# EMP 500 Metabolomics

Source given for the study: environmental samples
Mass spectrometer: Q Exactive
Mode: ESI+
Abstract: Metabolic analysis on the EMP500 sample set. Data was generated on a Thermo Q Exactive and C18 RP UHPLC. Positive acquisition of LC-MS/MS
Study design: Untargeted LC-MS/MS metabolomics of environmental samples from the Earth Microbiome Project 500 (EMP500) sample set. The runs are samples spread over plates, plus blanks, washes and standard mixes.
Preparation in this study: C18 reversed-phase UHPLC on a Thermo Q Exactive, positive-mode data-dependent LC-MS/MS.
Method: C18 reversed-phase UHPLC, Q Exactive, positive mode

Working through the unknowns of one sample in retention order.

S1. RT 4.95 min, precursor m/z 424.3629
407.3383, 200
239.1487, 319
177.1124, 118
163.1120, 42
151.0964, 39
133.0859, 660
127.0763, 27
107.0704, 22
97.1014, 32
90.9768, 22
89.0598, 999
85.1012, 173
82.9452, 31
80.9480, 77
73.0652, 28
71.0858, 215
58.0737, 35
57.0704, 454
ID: Tentatively Laureth-5, CCCCCCCCCCCCOCCOCCOCCOCCOCCO or a related isomer (C22H46O6, [M+NH4]+). Class: Organooxygen compounds.
Peak assignments: m/z 57.0704 C4H9+ | m/z 71.0858 C5H11+ | m/z 85.1012 C6H13+ | m/z 163.1120 C11H15O+ | m/z 239.1487 C10H23O6+ | m/z 407.3383 C22H47O6+
Candidates for C22H46O6 [M+NH4]+, with the chance of each: 68% Laureth-5, CCCCCCCCCCCCOCCOCCOCCOCCOCCO | 7% CCCCCC(C)CCCCCOCCOCCOCCOCCOCCO | 6% CCCCCCCCC(C)CCOCCOCCOCCOCCOCCO | 3% CCCCCCC(C)CCCCOCCOCCOCCOCCOCCO | 16% none of these

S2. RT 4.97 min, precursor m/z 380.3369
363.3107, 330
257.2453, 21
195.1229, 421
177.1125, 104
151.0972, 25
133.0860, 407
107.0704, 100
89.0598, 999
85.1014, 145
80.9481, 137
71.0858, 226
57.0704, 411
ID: Likely 3,6,9,12-Tetraoxatetracosan-1-ol, CCCCCCCCCCCCOCCOCCOCCOCCO or a close isomer (C20H42O5, [M+NH4]+). Class: Organooxygen compounds.
Peak assignments: m/z 57.0704 C4H9+ | m/z 71.0858 C5H11+ | m/z 85.1014 C6H13+ | m/z 107.0704 C4H11O3+ | m/z 195.1229 C8H19O5+ | m/z 363.3107 C20H43O5+
Candidates for C20H42O5 [M+NH4]+, with the chance of each: 79% 3,6,9,12-Tetraoxatetracosan-1-ol, CCCCCCCCCCCCOCCOCCOCCOCCO | 5% 2-[2-[2-[2-(5-methylundecoxy)ethoxy]ethoxy]ethoxy]ethanol, CCCCCCC(C)CCCCOCCOCCOCCOCCO | 16% none of these

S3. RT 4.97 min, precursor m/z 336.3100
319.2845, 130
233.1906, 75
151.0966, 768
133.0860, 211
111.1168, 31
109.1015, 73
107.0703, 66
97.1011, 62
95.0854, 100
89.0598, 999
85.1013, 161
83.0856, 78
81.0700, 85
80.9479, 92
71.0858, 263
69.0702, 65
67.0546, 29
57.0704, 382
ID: Likely Triethylene Glycol Monododecyl Ether, CCCCCCCCCCCCOCCOCCOCCO or a close isomer (C18H38O4, [M+NH4]+). Class: Organooxygen compounds.
Peak assignments: m/z 57.0704 C4H9+ | m/z 69.0702 C5H9+ | m/z 71.0858 C5H11+ | m/z 81.0700 C6H9+ | m/z 83.0856 C6H11+ | m/z 85.1013 C6H13+ | m/z 95.0854 C7H11+ | m/z 97.1011 C7H13+ | m/z 107.0703 C4H11O3+ | m/z 109.1015 C8H13+ | m/z 151.0966 C6H15O4+ | m/z 319.2845 C18H39O4+
Candidates for C18H38O4 [M+NH4]+, with the chance of each: 78% Triethylene Glycol Monododecyl Ether, CCCCCCCCCCCCOCCOCCOCCO | 3% 2-[2-[2-(10-methylundecoxy)ethoxy]ethoxy]ethanol, CC(C)CCCCCCCCCOCCOCCOCCO | 19% none of these

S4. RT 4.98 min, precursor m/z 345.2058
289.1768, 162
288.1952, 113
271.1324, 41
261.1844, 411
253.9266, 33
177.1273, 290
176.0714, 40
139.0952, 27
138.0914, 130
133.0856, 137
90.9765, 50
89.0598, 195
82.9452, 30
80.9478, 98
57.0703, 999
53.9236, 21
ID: Ion C21H29O4+, likely [M+H]+ of C21H28O4; structure open.
Peak assignments: m/z 57.0703 C4H9+ | m/z 177.1273 C12H17O+ | m/z 261.1844 C17H25O2+ | m/z 271.1324 C17H19O3+

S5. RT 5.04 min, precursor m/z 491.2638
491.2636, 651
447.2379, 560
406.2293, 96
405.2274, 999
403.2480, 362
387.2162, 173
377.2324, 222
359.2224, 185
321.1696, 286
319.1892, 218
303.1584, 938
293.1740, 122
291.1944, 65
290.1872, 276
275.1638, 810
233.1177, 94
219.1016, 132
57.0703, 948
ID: Precursor loses C5H8O4 to 359.2224. Tentative formulas, best first: C27H39O8+, score 0.82. Under C27H39O8+: assigned ions: 447.2379 C25H35O7+, 405.2274 C23H33O6+, 403.2480 C24H35O5+, 387.2162 C23H31O5+, 377.2324 C22H33O5+, 359.2224 C22H31O4+, 321.1696 C18H25O5+, 319.1892 C19H27O4+, 303.1584 C18H23O4+, 293.1740 C17H25O4+, 291.1944 C18H27O3+, 275.1638 C17H23O3+, 233.1177 C14H17O3+, 219.1016 C13H15O3+, 57.0703 C4H9+. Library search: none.

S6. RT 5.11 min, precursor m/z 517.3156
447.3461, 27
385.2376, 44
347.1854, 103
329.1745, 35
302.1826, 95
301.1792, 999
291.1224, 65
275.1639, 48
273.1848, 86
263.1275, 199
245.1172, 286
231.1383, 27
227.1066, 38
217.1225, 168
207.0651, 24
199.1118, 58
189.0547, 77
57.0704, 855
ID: Ion formula probably C30H45O7+. This ion alone may not settle the call.
Peak assignments: m/z 57.0704 C4H9+ | m/z 189.0547 C11H9O3+ | m/z 199.1118 C14H15O+ | m/z 217.1225 C14H17O2+ | m/z 245.1172 C15H17O3+ | m/z 263.1275 C15H19O4+ | m/z 273.1848 C18H25O2+ | m/z 275.1639 C17H23O3+ | m/z 291.1224 C16H19O5+ | m/z 301.1792 C19H25O3+ | m/z 347.1854 C20H27O5+ | m/z 385.2376 C24H33O4+

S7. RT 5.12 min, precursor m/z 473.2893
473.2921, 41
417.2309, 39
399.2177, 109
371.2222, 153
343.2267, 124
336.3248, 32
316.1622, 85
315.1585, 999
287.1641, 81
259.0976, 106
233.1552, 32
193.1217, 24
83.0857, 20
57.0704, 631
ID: Tentative formulas, best first: C28H41O6+, score 0.84. Under C28H41O6+: fragments: 399.2177 C24H31O5+, 371.2222 C23H31O4+, 343.2267 C22H31O3+, 315.1585 C19H23O4+, 287.1641 C18H23O3+, 259.0976 C15H15O4+, 57.0704 C4H9+. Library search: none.

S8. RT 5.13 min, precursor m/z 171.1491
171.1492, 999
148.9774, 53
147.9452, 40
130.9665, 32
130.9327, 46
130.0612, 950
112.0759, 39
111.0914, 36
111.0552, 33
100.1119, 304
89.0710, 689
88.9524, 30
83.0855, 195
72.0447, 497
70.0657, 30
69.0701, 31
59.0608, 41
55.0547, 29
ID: Ion C9H19N2O+, likely [M+H]+ of C9H18N2O; structure open.
Peak assignments: m/z 59.0608 C2H7N2+ | m/z 72.0447 C3H6NO+ | m/z 83.0855 C6H11+ | m/z 89.0710 C3H9N2O+ | m/z 100.1119 C6H14N+ | m/z 112.0759 C6H10NO+ | m/z 171.1492 C9H19N2O+ (precursor)

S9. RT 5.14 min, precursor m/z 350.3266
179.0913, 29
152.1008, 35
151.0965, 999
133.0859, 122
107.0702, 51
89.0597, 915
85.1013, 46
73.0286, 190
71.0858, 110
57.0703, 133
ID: Tentatively 2-[2-(2-tridecoxyethoxy)ethoxy]ethanol, CCCCCCCCCCCCCOCCOCCOCCO or a related isomer (C19H40O4, [M+NH4]+). Class: Organooxygen compounds.
Peak assignments: m/z 57.0703 C4H9+ | m/z 71.0858 C5H11+ | m/z 73.0286 C3H5O2+ | m/z 85.1013 C6H13+ | m/z 107.0702 C4H11O3+ | m/z 151.0965 C6H15O4+
Candidates for C19H40O4 [M+NH4]+, with the chance of each: 57% 2-[2-(2-tridecoxyethoxy)ethoxy]ethanol, CCCCCCCCCCCCCOCCOCCOCCO | 7% 2-[2-[2-(11-methyldodecoxy)ethoxy]ethoxy]ethanol, CC(C)CCCCCCCCCCOCCOCCOCCO | 36% none of these

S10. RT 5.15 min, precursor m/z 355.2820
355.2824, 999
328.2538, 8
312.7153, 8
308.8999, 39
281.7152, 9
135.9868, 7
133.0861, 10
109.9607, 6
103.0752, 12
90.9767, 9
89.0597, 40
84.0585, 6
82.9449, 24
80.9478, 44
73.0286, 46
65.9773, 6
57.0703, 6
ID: Ion formula probably C21H39O4+. This scan alone may not settle the call.

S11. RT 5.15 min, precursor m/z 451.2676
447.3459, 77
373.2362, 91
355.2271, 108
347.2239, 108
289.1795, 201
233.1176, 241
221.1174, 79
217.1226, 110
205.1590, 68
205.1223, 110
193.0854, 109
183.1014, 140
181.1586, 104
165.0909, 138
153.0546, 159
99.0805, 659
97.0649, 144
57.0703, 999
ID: Ion formula probably C25H39O7+. This ion alone may not settle the call.
Peak assignments: m/z 57.0703 C4H9+ | m/z 97.0649 C6H9O+ | m/z 99.0805 C6H11O+ | m/z 153.0546 C8H9O3+ | m/z 165.0909 C10H13O2+ | m/z 181.1586 C12H21O+ | m/z 183.1014 C10H15O3+ | m/z 193.0854 C11H13O3+ | m/z 205.1223 C13H17O2+ | m/z 205.1590 C14H21O+ | m/z 217.1226 C14H17O2+ | m/z 221.1174 C13H17O3+ | m/z 233.1176 C14H17O3+ | m/z 289.1795 C18H25O3+ | m/z 355.2271 C23H31O3+ | m/z 373.2362 C23H33O4+

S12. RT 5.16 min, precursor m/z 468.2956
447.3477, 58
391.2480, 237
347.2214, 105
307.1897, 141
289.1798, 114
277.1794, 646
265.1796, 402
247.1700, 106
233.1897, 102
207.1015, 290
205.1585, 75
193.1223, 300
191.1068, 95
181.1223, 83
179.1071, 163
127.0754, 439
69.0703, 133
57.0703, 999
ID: Ion C25H42NO7+, likely [M+NH4]+ of C25H38O7; structure open.
Peak assignments: m/z 57.0703 C4H9+ | m/z 69.0703 C5H9+ | m/z 127.0754 C7H11O2+ | m/z 179.1071 C11H15O2+ | m/z 181.1223 C11H17O2+ | m/z 191.1068 C12H15O2+ | m/z 193.1223 C12H17O2+ | m/z 205.1585 C14H21O+ | m/z 207.1015 C12H15O3+ | m/z 233.1897 C16H25O+ | m/z 247.1700 C16H23O2+ | m/z 265.1796 C16H25O3+ | m/z 277.1794 C17H25O3+ | m/z 289.1798 C18H25O3+ | m/z 307.1897 C18H27O4+ | m/z 347.2214 C21H31O4+ | m/z 391.2480 C23H35O5+

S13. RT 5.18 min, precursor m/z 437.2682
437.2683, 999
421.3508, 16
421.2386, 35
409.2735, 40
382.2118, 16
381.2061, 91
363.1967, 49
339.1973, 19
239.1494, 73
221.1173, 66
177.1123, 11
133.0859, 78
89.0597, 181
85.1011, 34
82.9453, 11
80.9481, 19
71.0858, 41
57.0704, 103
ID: Precursor loses CO to 409.2735, C4H8 to 381.2061. By mass alone: 89.0597 C4H9O2+, 85.1011 C6H13+, 71.0858 C5H11+, 57.0704 C4H9+. Commonly read as 89.0597 (polyethylene glycol unit), though other structures fit. No confident formula. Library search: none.

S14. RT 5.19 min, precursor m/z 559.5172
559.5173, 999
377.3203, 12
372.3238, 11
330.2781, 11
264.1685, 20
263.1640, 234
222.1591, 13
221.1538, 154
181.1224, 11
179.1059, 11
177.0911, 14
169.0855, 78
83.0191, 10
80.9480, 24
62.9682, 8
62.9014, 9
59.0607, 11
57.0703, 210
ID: Likely inorganic or metal-containing ion. This scan alone may not settle the call.

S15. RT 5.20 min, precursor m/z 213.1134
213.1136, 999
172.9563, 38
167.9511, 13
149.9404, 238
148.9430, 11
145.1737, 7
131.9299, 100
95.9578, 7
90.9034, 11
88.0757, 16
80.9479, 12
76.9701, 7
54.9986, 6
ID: Likely inorganic or metal-containing ion.

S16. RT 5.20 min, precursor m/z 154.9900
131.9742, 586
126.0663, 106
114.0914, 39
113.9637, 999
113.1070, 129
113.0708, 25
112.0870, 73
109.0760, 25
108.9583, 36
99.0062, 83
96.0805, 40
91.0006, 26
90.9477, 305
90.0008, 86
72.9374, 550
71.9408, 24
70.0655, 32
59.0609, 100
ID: Likely inorganic or metal-containing ion.

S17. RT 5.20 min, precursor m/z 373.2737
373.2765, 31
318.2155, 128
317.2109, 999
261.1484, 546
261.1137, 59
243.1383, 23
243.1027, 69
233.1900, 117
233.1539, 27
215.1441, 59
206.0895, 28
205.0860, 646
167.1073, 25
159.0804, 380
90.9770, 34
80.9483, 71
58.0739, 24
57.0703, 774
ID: Ion C24H37O3+, likely [M+H]+ of C24H36O3; structure open.
Peak assignments: m/z 57.0703 C4H9+ | m/z 159.0804 C11H11O+ | m/z 205.0860 C12H13O3+ | m/z 215.1441 C15H19O+ | m/z 233.1900 C16H25O+ | m/z 261.1484 C16H21O3+ | m/z 317.2109 C20H29O3+ | m/z 373.2765 C24H37O3+ (precursor)

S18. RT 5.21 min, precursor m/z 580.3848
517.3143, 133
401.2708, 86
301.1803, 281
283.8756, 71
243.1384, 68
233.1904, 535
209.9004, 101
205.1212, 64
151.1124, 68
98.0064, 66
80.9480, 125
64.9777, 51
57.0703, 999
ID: Tentative formulas, best first: C32H54NO8+, score 0.79. Under C32H54NO8+: fragment formulas: 517.3143 C30H45O7+, 401.2708 C25H37O4+, 301.1803 C19H25O3+, 243.1384 C16H19O2+, 233.1904 C16H25O+, 151.1124 C10H15O+, 57.0703 C4H9+. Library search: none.

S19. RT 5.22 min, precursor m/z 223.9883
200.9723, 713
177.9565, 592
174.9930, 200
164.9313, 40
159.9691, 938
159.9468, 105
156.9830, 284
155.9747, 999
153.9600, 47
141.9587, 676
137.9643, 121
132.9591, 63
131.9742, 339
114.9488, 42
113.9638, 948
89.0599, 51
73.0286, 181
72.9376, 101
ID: Likely inorganic or metal-containing ion.

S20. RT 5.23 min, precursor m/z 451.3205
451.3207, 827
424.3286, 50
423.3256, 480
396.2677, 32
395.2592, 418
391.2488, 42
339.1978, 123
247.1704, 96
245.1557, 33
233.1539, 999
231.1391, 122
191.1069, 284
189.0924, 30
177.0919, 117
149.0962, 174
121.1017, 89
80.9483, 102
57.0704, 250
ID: Ion C30H43O3+, likely [M+H]+ of C30H42O3; structure open.
Peak assignments: m/z 57.0704 C4H9+ | m/z 121.1017 C9H13+ | m/z 149.0962 C10H13O+ | m/z 177.0919 C11H13O2+ | m/z 191.1069 C12H15O2+ | m/z 231.1391 C15H19O2+ | m/z 233.1539 C15H21O2+ | m/z 247.1704 C16H23O2+ | m/z 395.2592 C26H35O3+ | m/z 423.3256 C29H43O2+ | m/z 451.3207 C30H43O3+ (precursor)
Candidates for C30H42O3 [M+H]+, with the chance of each: 39% CC(C)(C)C1=CC(=CC(=O)c2cc(C(C)(C)C)c(O)c(C(C)(C)C)c2)C=C(C(C)(C)C)C1=O | 6% CC(C)(C)c1cc2c(c(C(C)(C)C)c1)OC(=O)C2c1cc(C(C)(C)C)c(O)c(C(C)(C)C)c1 | 6% CC(C)(C)c1cc2c(c(C(C)(C)C)c1)OC1OC2Oc2c1cc(C(C)(C)C)cc2C(C)(C)C | 49% none of these

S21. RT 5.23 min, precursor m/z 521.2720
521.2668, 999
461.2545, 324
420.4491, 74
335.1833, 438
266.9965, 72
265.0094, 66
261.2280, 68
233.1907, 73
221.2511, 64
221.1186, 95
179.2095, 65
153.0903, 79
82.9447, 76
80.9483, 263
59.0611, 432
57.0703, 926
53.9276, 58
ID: By mass alone: 59.0611 C2H7N2+, 57.0703 C4H9+. No confident formula. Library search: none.

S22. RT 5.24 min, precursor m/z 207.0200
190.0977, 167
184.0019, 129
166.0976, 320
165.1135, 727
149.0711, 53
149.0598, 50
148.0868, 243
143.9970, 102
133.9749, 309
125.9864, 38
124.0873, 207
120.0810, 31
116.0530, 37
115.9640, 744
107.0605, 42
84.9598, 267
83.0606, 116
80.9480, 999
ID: No confident formula. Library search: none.

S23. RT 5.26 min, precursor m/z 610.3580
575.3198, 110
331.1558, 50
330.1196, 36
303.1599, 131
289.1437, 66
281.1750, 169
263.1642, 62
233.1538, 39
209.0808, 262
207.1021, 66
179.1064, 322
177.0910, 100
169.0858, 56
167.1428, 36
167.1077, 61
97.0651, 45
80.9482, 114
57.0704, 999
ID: Ion C32H52NO10+, likely [M+NH4]+ of C32H48O10; structure open.
Peak assignments: m/z 57.0704 C4H9+ | m/z 97.0651 C6H9O+ | m/z 167.1077 C10H15O2+ | m/z 169.0858 C9H13O3+ | m/z 177.0910 C11H13O2+ | m/z 179.1064 C11H15O2+ | m/z 207.1021 C12H15O3+ | m/z 209.0808 C11H13O4+ | m/z 263.1642 C16H23O3+ | m/z 281.1750 C16H25O4+ | m/z 289.1437 C17H21O4+ | m/z 303.1599 C18H23O4+ | m/z 331.1558 C19H23O5+ | m/z 575.3198 C32H47O9+

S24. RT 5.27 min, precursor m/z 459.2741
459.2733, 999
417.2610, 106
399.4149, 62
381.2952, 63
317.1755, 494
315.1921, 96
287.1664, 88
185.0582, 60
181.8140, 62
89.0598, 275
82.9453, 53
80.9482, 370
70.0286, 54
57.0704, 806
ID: By mass alone: 89.0598 C4H9O2+, 70.0286 C3H4NO+, 57.0704 C4H9+. Commonly read as 89.0598 (polyethylene glycol unit), though other structures fit. No confident formula. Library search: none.

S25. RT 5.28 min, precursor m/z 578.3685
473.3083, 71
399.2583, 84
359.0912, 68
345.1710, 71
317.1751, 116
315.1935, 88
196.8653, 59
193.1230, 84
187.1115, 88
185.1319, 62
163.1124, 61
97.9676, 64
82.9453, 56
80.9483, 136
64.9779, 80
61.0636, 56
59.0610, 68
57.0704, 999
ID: Ion C32H52NO8+, likely [M+NH4]+ of C32H48O8; structure open. This scan alone may not settle the call.
Peak assignments: m/z 57.0704 C4H9+ | m/z 163.1124 C11H15O+ | m/z 185.1319 C14H17+ | m/z 187.1115 C13H15O+ | m/z 193.1230 C12H17O2+ | m/z 317.1751 C19H25O4+ | m/z 345.1710 C20H25O5+
